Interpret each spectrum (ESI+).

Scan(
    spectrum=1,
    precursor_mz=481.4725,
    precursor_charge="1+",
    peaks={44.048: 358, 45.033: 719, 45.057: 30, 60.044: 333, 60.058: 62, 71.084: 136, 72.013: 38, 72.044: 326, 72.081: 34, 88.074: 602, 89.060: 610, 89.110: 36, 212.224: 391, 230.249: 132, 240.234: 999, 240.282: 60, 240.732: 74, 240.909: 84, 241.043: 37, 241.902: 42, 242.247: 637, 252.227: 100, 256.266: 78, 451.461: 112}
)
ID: Losses from the precursor: CH2O to 451.461. Low-mass fragments fit 89.060 C4H9O2+, 45.033 C2H5O+, 44.048 C2H6N+. tR 482 s.

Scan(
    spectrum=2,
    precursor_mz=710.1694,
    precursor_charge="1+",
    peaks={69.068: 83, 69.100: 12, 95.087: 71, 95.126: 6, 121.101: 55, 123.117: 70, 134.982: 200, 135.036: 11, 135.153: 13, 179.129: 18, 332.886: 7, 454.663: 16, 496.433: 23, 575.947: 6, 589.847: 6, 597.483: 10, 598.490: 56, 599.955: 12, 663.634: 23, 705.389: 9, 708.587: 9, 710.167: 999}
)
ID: Low-mass fragments fit 123.117 C9H15+, 121.101 C9H13+. tR 391 s.

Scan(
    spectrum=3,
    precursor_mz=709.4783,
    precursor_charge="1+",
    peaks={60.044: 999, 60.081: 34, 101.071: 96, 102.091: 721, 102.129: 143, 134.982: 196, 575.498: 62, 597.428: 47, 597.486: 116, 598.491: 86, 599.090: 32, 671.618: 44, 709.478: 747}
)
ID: Ion formula probably C38H71NaO8P+. This spectrum alone may not be enough to confirm it. Much of the strong signal is not assigned to this ion. tR 446 s.

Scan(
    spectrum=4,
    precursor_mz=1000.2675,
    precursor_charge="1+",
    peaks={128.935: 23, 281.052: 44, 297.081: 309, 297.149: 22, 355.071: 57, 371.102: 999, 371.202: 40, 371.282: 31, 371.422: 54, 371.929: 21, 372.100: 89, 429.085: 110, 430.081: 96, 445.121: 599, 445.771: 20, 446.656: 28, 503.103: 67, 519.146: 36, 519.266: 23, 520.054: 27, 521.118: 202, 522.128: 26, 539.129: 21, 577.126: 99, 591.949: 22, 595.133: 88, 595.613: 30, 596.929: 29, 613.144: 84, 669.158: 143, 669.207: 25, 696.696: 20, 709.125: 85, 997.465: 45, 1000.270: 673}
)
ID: Likely siloxane background ion. This scan alone may not settle the call. tR 436 s.

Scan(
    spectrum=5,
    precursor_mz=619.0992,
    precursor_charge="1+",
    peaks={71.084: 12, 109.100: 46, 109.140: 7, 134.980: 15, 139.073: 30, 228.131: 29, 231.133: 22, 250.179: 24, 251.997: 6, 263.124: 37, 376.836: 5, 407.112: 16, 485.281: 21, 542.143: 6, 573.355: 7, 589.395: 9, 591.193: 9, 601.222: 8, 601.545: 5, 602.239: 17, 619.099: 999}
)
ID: Low-mass fragments fit 109.100 C8H13+, 71.084 C5H11+. tR 352 s.

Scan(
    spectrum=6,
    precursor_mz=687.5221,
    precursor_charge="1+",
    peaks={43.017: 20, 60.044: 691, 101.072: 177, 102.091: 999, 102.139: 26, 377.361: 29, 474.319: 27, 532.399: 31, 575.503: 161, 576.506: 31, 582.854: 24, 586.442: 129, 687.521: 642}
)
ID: Low-mass fragments fit 101.072 C4H9N2O+, 60.044 C2H6NO+. tR 466 s.

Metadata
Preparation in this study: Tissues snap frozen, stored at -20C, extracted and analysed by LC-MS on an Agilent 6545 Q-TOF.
Run type: standard
Material: thapsigargicin
Study: Thapsia Chemical Defense
Keywords: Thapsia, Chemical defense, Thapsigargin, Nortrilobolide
